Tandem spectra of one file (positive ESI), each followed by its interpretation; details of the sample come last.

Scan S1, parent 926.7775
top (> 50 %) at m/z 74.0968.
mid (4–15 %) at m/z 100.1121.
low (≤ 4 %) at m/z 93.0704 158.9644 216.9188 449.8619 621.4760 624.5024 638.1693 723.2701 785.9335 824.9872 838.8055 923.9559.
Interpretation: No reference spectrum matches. Formula: undetermined. By mass alone: 100.1121 C6H14N+, 74.0968 C4H12N+.

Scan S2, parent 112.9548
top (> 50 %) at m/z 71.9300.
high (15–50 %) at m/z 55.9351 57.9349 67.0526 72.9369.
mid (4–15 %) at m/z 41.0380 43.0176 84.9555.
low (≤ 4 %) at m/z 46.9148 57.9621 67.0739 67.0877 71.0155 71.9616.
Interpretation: Reads as inorganic or metal-containing ion. (p = 0.80).

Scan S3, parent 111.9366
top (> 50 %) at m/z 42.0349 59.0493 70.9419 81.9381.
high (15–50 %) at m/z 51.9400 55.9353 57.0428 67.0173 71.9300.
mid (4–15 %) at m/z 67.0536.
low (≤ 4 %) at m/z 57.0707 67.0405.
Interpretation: Reads as inorganic or metal-containing ion. A better scan would help confirm this. (p = 0.78).

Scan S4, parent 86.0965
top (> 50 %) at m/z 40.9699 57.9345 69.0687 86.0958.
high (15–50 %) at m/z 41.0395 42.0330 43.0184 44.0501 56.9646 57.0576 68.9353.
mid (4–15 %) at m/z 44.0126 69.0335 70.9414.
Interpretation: C5H12N+; most likely C5H11N as [M+H]+. No structure assigned.

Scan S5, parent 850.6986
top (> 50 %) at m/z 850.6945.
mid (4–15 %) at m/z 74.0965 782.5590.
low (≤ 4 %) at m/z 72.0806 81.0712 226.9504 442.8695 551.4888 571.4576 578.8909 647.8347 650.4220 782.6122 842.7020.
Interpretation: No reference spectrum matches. Formula: undetermined. By mass alone: 74.0965 C4H12N+, 72.0806 C4H10N+.

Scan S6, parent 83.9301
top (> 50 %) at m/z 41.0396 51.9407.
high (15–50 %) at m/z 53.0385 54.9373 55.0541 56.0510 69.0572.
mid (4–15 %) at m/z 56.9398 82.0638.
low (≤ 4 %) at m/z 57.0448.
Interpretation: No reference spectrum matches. Formula: undetermined.

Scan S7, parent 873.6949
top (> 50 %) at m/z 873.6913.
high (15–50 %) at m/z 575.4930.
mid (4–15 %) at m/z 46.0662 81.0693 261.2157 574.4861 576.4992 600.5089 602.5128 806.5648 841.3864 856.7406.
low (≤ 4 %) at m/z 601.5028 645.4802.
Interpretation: Best ion formula, uncertain: C55H94NaO6+. This spectrum alone may not be enough to confirm it.

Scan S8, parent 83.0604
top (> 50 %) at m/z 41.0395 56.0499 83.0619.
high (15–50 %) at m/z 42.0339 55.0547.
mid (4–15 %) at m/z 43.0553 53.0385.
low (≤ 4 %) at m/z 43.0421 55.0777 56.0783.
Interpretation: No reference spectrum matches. Formula: undetermined. Mass differences fit HCN to 56.0499. By mass alone: 53.0385 C4H5+, 42.0339 C2H4N+.

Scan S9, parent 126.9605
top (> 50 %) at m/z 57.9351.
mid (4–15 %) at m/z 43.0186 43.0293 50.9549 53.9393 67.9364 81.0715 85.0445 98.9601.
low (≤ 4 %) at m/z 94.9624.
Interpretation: Reads as inorganic or metal-containing ion. (p = 0.80).

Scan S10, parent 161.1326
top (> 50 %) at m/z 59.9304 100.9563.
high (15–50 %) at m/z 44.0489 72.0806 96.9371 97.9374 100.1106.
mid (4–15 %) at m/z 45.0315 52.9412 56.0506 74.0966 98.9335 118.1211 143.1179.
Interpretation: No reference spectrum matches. Formula: undetermined.

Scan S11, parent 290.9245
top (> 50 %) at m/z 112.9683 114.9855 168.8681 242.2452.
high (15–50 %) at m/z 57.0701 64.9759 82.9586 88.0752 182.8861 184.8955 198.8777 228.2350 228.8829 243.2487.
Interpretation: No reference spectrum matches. Formula: undetermined. By mass alone: 88.0752 C4H10NO+, 57.0701 C4H9+.

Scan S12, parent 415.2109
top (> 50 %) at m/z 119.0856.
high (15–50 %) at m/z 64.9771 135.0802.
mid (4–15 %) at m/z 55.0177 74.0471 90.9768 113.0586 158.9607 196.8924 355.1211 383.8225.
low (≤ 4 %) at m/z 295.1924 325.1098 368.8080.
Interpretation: Best ion formula, uncertain: C24H31O6+. (p = 0.61).
Possible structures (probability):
10% CCc1ccc(C2OC3COC(c4ccc(CC)cc4)OC3C(C(O)CO)O2)cc1 as [M+H]+
10% Dimethyldibenzylidene sorbitol, Cc1ccc(C2OC3COC(c4ccc(C)c(C)c4)OC3C(C(O)CO)O2)cc1C as [M+H]+
6% Schizandrin, COc1cc2c(c(OC)c1OC)-c1c(cc(OC)c(OC)c1OC)CC(C)(O)C(C)C2 as [M+H-H2O]+
4% Cc1ccc(C2OC3COC(c4ccc(C)cc4C)OC3C(C(O)CO)O2)c(C)c1 as [M+H]+
70% something else
Peak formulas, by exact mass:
135.0802 = C9H11O+
119.0856 = C9H11+
113.0586 = C6H9O2+
55.0177 = C3H3O+

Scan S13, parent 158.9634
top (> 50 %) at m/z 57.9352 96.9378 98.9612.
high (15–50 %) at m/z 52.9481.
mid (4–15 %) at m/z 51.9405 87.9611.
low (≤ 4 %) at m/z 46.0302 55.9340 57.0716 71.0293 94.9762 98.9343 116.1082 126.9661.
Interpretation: Reads as inorganic or metal-containing ion. (p = 0.80).

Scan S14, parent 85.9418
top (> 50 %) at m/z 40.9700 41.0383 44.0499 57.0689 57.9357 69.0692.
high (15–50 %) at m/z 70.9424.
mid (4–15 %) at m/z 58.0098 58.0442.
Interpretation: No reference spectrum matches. Formula: undetermined.

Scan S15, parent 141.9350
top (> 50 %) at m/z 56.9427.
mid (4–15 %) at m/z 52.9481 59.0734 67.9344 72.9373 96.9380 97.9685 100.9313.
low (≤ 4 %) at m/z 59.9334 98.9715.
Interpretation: Reads as inorganic or metal-containing ion. (p = 0.80).

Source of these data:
Sample origin: Homo sapiens
MS platform: 6545 Q-TOF LC/MS
Title: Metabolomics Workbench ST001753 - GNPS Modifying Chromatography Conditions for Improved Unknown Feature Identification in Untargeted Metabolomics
Keywords: GNPS
